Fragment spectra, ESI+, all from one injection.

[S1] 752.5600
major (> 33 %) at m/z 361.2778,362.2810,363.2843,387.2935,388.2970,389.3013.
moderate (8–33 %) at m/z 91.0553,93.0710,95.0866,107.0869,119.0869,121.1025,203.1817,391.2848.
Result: Formula candidates: C43H79NO7P+, score 0.12. Retention time: 63.8 min.

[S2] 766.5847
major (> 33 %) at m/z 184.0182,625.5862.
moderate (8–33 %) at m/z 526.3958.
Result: Tentative composition C44H81NO7P+. This scan alone may not settle the call. Retention time: 63.8 min.

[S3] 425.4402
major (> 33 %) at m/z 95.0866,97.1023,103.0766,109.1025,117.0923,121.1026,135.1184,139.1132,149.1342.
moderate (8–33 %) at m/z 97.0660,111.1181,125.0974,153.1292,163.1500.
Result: [M+H]+ of C28H56O2; a weak lead is methyl heptacosanoate, CCCCCCCCCCCCCCCCCCCCCCCCCCC(=O)OC or something close to it. Retention time: 63.8 min.
Possible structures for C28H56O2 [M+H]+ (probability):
  methyl heptacosanoate, CCCCCCCCCCCCCCCCCCCCCCCCCCC(=O)OC 0.14
  ethyl hexacosanoate, CCCCCCCCCCCCCCCCCCCCCCCCCC(=O)OCC 0.04
  octacosanoate, CCCCCCCCCCCCCCCCCCCCCCCCCCCC(=O)O 0.03
  other 0.79

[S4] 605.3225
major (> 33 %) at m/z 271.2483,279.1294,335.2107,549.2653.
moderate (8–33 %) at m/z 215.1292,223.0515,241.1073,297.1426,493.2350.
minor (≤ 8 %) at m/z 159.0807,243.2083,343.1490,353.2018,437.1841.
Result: Mass differences fit C4H8 to 549.2653. Likely Bis (2,4-di-tert-butylphenyl) pentaerythritol diphosphite, CC(C)(C)c1ccc(OP2OCC3(CO2)COP(Oc2ccc(C(C)(C)C)cc2C(C)(C)C)OC3)c(C(C)(C)C)c1 (C33H50O6P2, [M+H]+). Likely class: Benzene and substituted derivatives. This scan alone may not settle the call. Retention time: 63.9 min.
Possible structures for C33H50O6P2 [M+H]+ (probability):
  Bis (2,4-di-tert-butylphenyl) pentaerythritol diphosphite, CC(C)(C)c1ccc(OP2OCC3(CO2)COP(Oc2ccc(C(C)(C)C)cc2C(C)(C)C)OC3)c(C(C)(C)C)c1 0.73
  other 0.27

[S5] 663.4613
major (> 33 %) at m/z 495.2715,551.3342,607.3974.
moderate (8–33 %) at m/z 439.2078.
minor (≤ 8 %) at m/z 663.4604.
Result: Mass differences fit C4H8 to 607.3974. Likely Tris(2,4-di-tert-butylphenyl)phosphate, CC(C)(C)c1ccc(OP(=O)(Oc2ccc(C(C)(C)C)cc2C(C)(C)C)Oc2ccc(C(C)(C)C)cc2C(C)(C)C)c(C(C)(C)C)c1 (C42H63O4P, [M+H]+). Retention time: 64.0 min.
Possible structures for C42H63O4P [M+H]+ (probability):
  Tris(2,4-di-tert-butylphenyl)phosphate, CC(C)(C)c1ccc(OP(=O)(Oc2ccc(C(C)(C)C)cc2C(C)(C)C)Oc2ccc(C(C)(C)C)cc2C(C)(C)C)c(C(C)(C)C)c1 0.80
  tris(3,5-ditert-butylphenyl) phosphate, CC(C)(C)c1cc(OP(=O)(Oc2cc(C(C)(C)C)cc(C(C)(C)C)c2)Oc2cc(C(C)(C)C)cc(C(C)(C)C)c2)cc(C(C)(C)C)c1 0.04
  other 0.16

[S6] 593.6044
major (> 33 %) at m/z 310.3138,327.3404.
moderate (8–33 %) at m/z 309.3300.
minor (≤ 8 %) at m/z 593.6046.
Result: Fragments: 327.3404 C20H43N2O+, 310.3138 C20H40NO+, 309.3300 C20H41N2+. [M+H]+ of C38H76N2O2; probably CCCCCCCCCCCCCCCCCC(=O)NCCNC(=O)CCCCCCCCCCCCCCCCC or a near isomer. Retention time: 64.0 min.
Possible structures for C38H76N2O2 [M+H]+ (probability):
  CCCCCCCCCCCCCCCCCC(=O)NCCNC(=O)CCCCCCCCCCCCCCCCC 0.75
  other 0.25

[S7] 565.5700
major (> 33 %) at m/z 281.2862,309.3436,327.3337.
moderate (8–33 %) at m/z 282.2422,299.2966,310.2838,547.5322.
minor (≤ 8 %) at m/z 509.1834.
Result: [M+H]+ of C36H72N2O2; a weak lead is N-[2-(hexadecanoylamino)ethyl]octadecanamide, CCCCCCCCCCCCCCCCCC(=O)NCCNC(=O)CCCCCCCCCCCCCCC or something close to it. This scan alone may not settle the call. Retention time: 64.1 min.
Possible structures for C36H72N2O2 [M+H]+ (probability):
  N-[2-(hexadecanoylamino)ethyl]octadecanamide, CCCCCCCCCCCCCCCCCC(=O)NCCNC(=O)CCCCCCCCCCCCCCC 0.69
  other 0.31

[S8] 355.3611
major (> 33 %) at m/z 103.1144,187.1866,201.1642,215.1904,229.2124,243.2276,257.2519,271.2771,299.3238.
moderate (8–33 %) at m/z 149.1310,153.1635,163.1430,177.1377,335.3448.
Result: The ion is C23H47O2+. This scan alone may not settle the call. Much of the strong signal is not assigned to this ion. Retention time: 64.1 min.

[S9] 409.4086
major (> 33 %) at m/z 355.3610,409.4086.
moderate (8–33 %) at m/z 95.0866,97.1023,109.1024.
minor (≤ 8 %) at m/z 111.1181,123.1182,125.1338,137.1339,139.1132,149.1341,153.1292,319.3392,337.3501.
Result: Fragments with one fitting formula: 111.1181 C8H15+, 97.1023 C7H13+. Formula candidates: C27H53O2+, score 0.49. Retention time: 64.1 min.

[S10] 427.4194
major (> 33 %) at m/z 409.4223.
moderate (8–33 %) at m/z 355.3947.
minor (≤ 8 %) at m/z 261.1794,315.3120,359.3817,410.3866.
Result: Tentative composition C27H55O3+. Another ion of the same compound would help confirm this. Much of the strong signal is not assigned to this ion. Retention time: 64.2 min.

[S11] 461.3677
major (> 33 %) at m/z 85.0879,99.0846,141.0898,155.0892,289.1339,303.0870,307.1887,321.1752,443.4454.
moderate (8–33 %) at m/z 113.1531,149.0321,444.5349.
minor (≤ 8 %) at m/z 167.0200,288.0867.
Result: The ion is C29H49O4+. This scan alone may not settle the call. Much of the strong signal is not assigned to this ion. Retention time: 64.2 min.

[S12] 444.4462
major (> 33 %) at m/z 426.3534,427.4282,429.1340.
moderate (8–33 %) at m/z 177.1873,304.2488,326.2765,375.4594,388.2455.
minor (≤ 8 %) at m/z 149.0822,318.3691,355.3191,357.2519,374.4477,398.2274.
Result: Tentative composition C27H58NO3+. This scan alone may not settle the call. Much of the strong signal is not assigned to this ion. Retention time: 64.2 min.

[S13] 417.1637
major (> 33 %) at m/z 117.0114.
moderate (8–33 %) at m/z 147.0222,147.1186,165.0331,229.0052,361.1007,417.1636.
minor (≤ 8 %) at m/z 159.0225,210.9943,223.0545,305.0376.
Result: Mass differences fit C4H8 to 361.1007. Fragment formulas: 147.1186 C11H15+, 147.0222 C5H8O3P+. [M+H]+ of C19H30O6P2; a weak lead is CC(C)(C)c1ccc(OP2OCC3(COP(O)OC3)CO2)c(C(C)(C)C)c1 or something close to it. Retention time: 64.3 min.
Possible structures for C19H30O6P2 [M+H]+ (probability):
  CC(C)(C)c1ccc(OP2OCC3(COP(O)OC3)CO2)c(C(C)(C)C)c1 0.35
  CC(C)(C)c1cccc(C(C)(C)C)c1OP1OCC2(COP(O)OC2)CO1 (in silico) 0.03
  other 0.62

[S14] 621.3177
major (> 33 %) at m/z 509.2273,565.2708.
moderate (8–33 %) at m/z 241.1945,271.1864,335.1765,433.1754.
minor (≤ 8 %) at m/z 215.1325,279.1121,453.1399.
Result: The ion is C33H51O7P2+. This scan alone may not settle the call. Retention time: 64.5 min.

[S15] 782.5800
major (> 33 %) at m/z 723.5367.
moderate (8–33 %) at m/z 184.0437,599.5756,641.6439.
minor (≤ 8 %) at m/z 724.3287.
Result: Probably PC 34:1, C42H82NO8P, as [M+Na]+. This scan alone may not settle the call. Retention time: 64.6 min.

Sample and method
Organism: Mus musculus
Acquired on: LTQ Orbitrap Velos
Preparation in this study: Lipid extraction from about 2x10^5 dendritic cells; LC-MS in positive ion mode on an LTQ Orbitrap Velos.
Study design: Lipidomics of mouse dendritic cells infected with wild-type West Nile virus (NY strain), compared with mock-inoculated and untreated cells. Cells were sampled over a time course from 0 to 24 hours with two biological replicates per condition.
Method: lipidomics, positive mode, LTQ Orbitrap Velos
Material: dendritic cells
Treatment: West Nile virus wild type (WNV-NY)
Time: 12 h
Study: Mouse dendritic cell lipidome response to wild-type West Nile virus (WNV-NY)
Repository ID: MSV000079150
